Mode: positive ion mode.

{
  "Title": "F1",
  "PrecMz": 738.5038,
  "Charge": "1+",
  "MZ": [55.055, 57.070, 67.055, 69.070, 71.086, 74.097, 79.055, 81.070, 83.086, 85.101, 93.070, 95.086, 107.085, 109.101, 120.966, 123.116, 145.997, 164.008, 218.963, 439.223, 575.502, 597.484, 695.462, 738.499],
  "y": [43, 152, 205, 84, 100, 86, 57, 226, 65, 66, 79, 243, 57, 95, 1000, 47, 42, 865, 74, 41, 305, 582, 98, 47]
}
The ion is C39H74NNaO8P+. Likely class: Glycerophospholipids. (p = 0.93). Elutes at 7.9 min.
Fragment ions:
  738.499: precursor
  695.462: C37H69NaO8P+ loss of C2H5N
  575.502: C35H68NaO4+
  439.223: C21H37NaO6P+
  164.008: C2H8NNaO4P+
  145.997: C2H6NNaO3P+
  123.116: C9H15+
  109.101: C8H13+
  107.085: C8H11+
  95.086: C7H11+
  93.070: C7H9+
  85.101: C6H13+
  83.086: C6H11+
  81.070: C6H9+
  79.055: C6H7+
  74.097: C4H12N+
  71.086: C5H11+
  69.070: C5H9+
  67.055: C5H7+
  57.070: C4H9+
  55.055: C4H7+

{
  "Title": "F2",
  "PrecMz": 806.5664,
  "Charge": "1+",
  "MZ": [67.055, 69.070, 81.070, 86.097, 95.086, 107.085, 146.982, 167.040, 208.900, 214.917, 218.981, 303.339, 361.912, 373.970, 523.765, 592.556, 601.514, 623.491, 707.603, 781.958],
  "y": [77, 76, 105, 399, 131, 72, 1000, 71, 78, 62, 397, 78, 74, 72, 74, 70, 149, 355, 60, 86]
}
C44H82NNaO8P+; most likely C44H82NO8P as [M+Na]+. No structure assigned. Likely class: Glycerophospholipids. (p = 0.73). Elutes at 7.9 min.
Fragment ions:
  146.982: C2H5NaO4P+
  107.085: C8H11+
  95.086: C7H11+
  86.097: C5H12N+
  81.070: C6H9+
  69.070: C5H9+
  67.055: C5H7+

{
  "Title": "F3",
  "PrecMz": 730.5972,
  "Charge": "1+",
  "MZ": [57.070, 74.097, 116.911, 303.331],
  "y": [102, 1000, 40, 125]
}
By mass alone: 74.097 C4H12N+, 57.070 C4H9+. Formula candidates: C45H80NO6+, score 0.59. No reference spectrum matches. Elutes at 7.8 min.

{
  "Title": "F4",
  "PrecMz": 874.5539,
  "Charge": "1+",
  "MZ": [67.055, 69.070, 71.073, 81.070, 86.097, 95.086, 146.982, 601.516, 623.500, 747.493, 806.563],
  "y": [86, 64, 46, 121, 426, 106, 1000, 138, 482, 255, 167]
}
By mass alone: 95.086 C7H11+, 86.097 C5H12N+, 81.070 C6H9+, 69.070 C5H9+, 67.055 C5H7+. Formula: undetermined. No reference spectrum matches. Elutes at 8.0 min.

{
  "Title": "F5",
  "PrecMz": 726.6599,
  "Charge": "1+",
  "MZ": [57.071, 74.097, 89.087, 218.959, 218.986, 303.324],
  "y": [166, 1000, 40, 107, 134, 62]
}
Ion formula probably C44H88NO6+. (p = 0.81). Elutes at 8.0 min.
Fragment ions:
  57.071: C4H9+

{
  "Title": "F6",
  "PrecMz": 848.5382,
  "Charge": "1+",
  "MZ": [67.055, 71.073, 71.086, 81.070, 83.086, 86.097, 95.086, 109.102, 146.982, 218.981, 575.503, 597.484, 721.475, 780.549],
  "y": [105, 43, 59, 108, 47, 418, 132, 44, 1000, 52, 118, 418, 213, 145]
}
By mass alone: 95.086 C7H11+, 86.097 C5H12N+, 81.070 C6H9+, 71.086 C5H11+, 67.055 C5H7+. Formula: undetermined. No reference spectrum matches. Elutes at 8.0 min.

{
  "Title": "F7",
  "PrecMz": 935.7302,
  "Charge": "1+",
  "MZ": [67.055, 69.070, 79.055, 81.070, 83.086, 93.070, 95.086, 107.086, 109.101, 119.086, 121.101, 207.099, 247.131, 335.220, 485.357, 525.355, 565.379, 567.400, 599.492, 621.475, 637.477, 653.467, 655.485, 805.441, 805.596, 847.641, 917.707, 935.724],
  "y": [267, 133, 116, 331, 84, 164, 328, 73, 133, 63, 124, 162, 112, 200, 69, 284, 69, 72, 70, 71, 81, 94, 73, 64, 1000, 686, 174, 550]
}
By mass alone: 119.086 C9H11+, 107.086 C8H11+, 95.086 C7H11+, 93.070 C7H9+, 83.086 C6H11+, 81.070 C6H9+, 79.055 C6H7+, 69.070 C5H9+, 67.055 C5H7+. Formula: undetermined. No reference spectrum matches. Elutes at 8.0 min.

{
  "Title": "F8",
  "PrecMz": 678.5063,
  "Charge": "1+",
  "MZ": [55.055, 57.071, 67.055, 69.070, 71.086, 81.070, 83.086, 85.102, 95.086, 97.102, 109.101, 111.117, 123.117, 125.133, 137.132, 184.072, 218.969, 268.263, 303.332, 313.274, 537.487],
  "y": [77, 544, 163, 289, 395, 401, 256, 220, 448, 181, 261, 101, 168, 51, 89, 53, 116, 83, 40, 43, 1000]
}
The ion is C36H73NO8P+. Likely class: Glycerophospholipids. (p = 1.00). Elutes at 8.0 min.
Fragment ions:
  313.274: C19H37O3+
  268.263: C17H34NO+
  137.132: C10H17+
  125.133: C9H17+
  123.117: C9H15+
  111.117: C8H15+
  109.101: C8H13+
  97.102: C7H13+
  95.086: C7H11+
  85.102: C6H13+
  83.086: C6H11+
  81.070: C6H9+
  71.086: C5H11+
  69.070: C5H9+
  67.055: C5H7+
  57.071: C4H9+
  55.055: C4H7+

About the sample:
Instrument: Q Exactive HF
Study design: Non-targeted metabolomics of extracts from Streptomyces isolates, intended for natural product discovery in a teaching class. Extracts of several isolates are compared with a media blank and a QC mix.
Sample: run type: medium control; method: high mass range acquisition
Project: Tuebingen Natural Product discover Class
Tags: Natural compounds, Streptomyces
Accession: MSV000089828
